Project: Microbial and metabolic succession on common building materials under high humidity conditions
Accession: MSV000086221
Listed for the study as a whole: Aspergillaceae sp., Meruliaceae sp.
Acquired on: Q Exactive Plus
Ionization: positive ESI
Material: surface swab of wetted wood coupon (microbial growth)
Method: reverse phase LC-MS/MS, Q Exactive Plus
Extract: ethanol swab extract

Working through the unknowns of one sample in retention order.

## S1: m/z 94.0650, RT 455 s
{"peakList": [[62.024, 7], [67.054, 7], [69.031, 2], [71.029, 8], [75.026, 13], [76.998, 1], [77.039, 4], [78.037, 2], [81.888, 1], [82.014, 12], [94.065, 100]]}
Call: Peaks explained: 77.039 C6H5+, 67.054 C5H7+. Ion formula C6H8N+; adduct and structure open.

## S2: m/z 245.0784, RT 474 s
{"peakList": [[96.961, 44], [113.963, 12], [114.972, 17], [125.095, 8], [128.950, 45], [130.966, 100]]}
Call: Ion formula probably C12H14NaO4+. This scan alone may not settle the call. Much of the strong signal is not assigned to this ion.

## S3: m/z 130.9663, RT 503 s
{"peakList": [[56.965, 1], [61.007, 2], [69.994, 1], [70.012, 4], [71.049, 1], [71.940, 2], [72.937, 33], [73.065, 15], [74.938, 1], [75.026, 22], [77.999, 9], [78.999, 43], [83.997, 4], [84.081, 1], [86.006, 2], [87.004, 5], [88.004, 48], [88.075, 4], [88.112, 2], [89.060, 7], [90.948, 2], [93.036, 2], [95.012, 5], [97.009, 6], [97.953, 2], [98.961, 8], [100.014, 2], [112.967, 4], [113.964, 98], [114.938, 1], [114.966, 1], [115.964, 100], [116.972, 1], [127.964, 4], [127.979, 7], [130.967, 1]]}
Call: Reads as iron adduct ion (FeC2H5NO2+). Estimated probability 0.97.

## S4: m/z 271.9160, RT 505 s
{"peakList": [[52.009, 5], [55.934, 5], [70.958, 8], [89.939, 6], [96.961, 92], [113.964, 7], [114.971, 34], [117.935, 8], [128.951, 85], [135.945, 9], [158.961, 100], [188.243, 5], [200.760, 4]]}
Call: Reads as inorganic or metal-containing ion. Estimated probability 0.80.

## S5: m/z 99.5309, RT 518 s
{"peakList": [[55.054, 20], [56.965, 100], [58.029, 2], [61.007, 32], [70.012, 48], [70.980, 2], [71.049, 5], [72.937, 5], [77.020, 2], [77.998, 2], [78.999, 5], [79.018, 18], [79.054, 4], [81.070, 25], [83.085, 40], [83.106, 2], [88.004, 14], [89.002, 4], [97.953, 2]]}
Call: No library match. No formula scored well.

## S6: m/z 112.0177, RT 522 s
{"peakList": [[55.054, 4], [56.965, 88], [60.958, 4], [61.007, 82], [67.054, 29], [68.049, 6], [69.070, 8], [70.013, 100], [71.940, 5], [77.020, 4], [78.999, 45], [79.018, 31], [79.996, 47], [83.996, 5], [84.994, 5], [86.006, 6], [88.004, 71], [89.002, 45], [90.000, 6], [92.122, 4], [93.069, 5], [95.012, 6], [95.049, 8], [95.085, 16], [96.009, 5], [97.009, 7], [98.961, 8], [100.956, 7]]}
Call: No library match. No formula scored well.

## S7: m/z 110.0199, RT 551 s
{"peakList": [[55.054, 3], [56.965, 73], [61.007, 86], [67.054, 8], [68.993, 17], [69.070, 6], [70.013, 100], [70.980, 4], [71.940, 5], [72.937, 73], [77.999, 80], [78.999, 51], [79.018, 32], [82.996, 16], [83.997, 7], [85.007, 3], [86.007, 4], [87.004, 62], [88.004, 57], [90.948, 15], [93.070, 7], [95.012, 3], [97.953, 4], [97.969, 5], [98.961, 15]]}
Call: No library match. No formula scored well.

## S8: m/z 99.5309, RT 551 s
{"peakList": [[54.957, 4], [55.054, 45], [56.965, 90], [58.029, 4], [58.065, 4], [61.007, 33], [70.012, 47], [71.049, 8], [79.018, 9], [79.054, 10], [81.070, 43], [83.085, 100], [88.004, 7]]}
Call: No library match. No formula scored well.

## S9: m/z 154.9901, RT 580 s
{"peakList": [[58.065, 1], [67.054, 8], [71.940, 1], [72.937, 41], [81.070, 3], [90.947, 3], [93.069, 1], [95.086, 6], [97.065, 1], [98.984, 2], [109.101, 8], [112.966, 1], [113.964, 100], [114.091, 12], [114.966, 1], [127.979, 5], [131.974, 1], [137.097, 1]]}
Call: Reads as iron adduct ion (FeC4H7N2O+). Estimated probability 0.96.

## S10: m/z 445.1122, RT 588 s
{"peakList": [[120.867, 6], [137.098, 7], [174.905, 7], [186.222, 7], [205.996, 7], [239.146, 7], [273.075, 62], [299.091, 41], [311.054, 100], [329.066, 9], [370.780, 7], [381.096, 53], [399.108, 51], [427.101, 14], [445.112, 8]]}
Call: C22H21O10+; most likely C22H20O10 as [M+H]+. No structure assigned. Estimated probability 0.85.

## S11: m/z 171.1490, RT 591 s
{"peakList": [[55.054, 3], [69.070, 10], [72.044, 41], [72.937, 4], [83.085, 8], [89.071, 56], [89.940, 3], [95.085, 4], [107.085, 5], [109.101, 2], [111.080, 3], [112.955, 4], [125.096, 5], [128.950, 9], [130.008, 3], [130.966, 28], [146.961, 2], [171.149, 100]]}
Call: Tentatively 3-Cyclohexyl-1,1-dimethylurea, CN(C)C(=O)NC1CCCCC1 or a related isomer (C9H18N2O, [M+H]+). Estimated probability 0.54.
Candidates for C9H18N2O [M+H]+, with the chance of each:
- 3-Cyclohexyl-1,1-dimethylurea, CN(C)C(=O)NC1CCCCC1, p=41%
- something else, p=59%

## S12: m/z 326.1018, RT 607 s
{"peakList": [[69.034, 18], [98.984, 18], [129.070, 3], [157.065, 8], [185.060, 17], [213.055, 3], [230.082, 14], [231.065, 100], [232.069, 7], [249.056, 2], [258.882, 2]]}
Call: Peaks explained: 231.065 C13H11O4+, 230.082 C13H12NO3+, 185.060 C12H9O2+, 157.065 C11H9O+, 69.034 C4H5O+. Ion formula probably C18H16NO5+. Estimated probability 0.66.
Candidates, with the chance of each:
- Pestalamide A, CC(CC(=O)NC(=O)c1coc(Cc2ccccc2)cc1=O)C(=O)O as [M+H-H2O]+, p=12%
- O=C1CCC(O)=C1NC(=O)c1coc(Cc2ccccc2)cc1=O as [M+H]+ (in silico), p=7%
- something else, p=81%

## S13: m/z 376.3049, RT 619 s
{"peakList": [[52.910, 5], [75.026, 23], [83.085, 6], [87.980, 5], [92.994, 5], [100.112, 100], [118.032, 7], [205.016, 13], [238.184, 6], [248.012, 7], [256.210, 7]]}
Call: Ion formula probably C20H42NO5+. This scan alone may not settle the call. Estimated probability 0.87.

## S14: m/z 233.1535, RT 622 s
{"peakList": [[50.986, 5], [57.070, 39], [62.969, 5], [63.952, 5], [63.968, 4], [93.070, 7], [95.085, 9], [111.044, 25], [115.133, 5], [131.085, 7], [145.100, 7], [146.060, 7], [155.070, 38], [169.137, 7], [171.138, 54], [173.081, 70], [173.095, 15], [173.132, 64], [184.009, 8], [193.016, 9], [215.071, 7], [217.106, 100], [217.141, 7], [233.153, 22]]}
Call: Peaks explained: 173.132 C13H17+, 173.095 C12H13O+, 111.044 C6H7O2+, 57.070 C4H9+. Ion formula probably C15H21O2+.

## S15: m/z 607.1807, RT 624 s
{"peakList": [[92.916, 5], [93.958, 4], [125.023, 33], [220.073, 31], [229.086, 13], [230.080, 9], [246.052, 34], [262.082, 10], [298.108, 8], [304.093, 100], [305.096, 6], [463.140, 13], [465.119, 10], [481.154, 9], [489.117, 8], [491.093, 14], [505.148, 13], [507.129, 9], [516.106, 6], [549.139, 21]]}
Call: Ion formula probably C32H31O12+. Estimated probability 0.77.

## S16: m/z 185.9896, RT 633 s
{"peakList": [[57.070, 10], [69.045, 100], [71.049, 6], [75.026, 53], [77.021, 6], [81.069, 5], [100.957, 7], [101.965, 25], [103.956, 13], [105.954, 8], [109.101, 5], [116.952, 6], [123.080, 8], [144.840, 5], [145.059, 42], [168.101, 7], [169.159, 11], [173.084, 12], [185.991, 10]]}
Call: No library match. No formula scored well.
